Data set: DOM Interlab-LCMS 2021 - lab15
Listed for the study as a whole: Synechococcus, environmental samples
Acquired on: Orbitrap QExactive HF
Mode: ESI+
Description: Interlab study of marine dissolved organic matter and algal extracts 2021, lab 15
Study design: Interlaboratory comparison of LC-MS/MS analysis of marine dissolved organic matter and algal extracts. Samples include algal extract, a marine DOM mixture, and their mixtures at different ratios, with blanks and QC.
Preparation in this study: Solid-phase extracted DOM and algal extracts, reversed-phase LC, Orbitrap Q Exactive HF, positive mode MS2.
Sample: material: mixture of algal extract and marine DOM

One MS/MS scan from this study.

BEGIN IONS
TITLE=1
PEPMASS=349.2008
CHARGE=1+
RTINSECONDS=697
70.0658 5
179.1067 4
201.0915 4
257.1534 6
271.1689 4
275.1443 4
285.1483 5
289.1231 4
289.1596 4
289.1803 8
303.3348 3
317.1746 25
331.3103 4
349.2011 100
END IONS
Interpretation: Precursor loses CH4O to 317.1746, C2H4O2 to 289.1803. Low-mass fragments fit 70.0658 C4H8N+. Often a marker: 70.0658 (proline immonium); isomers are possible. Formula: undetermined. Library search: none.
